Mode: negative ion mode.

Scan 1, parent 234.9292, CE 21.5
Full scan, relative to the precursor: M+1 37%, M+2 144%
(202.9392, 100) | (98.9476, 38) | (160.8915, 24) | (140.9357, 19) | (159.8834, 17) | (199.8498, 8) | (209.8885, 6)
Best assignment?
Likely inorganic or metal-containing ion. It comes off at 1918 s.

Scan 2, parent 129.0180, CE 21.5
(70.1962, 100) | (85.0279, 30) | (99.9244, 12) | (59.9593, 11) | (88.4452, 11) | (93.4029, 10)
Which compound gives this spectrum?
Likely inorganic or metal-containing ion. This scan alone may not settle the call. The spectrum may be mixed. It comes off at 1918 s.

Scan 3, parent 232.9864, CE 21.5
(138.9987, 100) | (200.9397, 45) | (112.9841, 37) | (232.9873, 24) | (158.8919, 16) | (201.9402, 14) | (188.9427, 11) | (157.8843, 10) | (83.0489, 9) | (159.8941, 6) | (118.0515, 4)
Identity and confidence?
Likely inorganic or metal-containing ion. The spectrum may be mixed. It comes off at 1918 s.

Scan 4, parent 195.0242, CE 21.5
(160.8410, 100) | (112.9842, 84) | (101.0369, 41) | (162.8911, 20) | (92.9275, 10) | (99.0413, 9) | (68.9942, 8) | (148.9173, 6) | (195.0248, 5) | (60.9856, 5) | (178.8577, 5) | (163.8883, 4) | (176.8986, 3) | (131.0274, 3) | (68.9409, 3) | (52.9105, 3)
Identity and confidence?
Likely inorganic or metal-containing ion. It comes off at 1919 s.

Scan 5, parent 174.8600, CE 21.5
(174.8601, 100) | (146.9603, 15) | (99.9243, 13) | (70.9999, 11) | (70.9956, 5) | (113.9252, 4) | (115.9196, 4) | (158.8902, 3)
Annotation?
Likely inorganic or metal-containing ion. It comes off at 1919 s.

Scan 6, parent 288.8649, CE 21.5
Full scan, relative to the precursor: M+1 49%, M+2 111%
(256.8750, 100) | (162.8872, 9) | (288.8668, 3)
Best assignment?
Likely inorganic or metal-containing ion. This scan alone may not settle the call. It comes off at 1919 s.

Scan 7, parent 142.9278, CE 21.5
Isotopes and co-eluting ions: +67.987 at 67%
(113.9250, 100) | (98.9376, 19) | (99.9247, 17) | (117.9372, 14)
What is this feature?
Likely inorganic or metal-containing ion. It comes off at 1919 s.

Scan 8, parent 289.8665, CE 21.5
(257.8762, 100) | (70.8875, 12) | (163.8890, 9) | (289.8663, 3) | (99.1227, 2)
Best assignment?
Likely inorganic or metal-containing ion. This scan alone may not settle the call. It comes off at 1920 s.

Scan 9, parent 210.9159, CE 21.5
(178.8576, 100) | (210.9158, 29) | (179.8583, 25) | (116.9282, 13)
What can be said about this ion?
Likely inorganic or metal-containing ion. The spectrum may be mixed. It comes off at 1920 s.

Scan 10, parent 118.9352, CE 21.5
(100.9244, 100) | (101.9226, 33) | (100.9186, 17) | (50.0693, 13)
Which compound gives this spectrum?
Likely inorganic or metal-containing ion. This scan alone may not settle the call. The spectrum may be mixed. It comes off at 1920 s.

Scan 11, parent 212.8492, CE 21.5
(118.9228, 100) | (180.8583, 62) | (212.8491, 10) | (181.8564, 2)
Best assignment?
Likely inorganic or metal-containing ion. The spectrum may be mixed. It comes off at 1921 s.

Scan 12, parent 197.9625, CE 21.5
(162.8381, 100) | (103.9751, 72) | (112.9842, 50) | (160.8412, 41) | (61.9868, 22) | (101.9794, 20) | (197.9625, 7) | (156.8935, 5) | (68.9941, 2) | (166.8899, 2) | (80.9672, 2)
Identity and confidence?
Likely inorganic or metal-containing ion. The spectrum may be mixed. It comes off at 1921 s.

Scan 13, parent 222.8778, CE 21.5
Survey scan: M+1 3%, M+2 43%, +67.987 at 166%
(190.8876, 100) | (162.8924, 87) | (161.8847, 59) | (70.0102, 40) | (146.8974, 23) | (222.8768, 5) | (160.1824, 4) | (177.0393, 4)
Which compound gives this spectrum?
Likely inorganic or metal-containing ion. It comes off at 1921 s.

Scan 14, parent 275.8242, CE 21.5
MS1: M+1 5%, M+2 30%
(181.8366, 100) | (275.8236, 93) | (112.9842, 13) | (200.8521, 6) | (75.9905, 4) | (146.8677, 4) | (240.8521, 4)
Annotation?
Likely inorganic or metal-containing ion. This scan alone may not settle the call. It comes off at 1921 s.

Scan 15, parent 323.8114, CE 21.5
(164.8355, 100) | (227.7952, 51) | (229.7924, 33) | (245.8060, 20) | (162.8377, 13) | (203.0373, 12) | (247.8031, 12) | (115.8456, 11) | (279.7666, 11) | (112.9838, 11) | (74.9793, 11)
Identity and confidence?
Likely inorganic or metal-containing ion. It comes off at 1922 s.

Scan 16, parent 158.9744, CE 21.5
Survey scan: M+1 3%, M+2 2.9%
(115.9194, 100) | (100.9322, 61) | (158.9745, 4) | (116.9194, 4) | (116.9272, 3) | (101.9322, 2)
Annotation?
Likely inorganic or metal-containing ion. It comes off at 1922 s.

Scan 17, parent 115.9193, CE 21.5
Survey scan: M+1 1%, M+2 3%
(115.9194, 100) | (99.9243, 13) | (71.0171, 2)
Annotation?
Likely inorganic or metal-containing ion. This scan alone may not settle the call. It comes off at 1922 s.

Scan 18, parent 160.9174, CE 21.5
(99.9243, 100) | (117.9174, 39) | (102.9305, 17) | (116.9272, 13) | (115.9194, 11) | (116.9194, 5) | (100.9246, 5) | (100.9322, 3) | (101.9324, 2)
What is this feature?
Likely inorganic or metal-containing ion. The spectrum may be mixed. It comes off at 1923 s.

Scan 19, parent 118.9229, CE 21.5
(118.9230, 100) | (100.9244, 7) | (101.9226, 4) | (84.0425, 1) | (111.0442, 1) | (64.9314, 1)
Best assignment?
Likely inorganic or metal-containing ion. The spectrum may be mixed. It comes off at 1923 s.

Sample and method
Sample origin: Solanum lycopersicum
Acquired on: Thermo Q Exactive Plus Orbitrap
Preparation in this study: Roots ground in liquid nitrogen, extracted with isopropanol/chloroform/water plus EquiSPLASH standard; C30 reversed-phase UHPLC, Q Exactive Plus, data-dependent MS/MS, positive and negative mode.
Run details: material: roots; method: C30 reversed phase, negative mode; extract: isopropanol/chloroform/methanol lipid extraction; strain: Moneymaker; treatment: hypoxia (48 h waterlogging)
Title: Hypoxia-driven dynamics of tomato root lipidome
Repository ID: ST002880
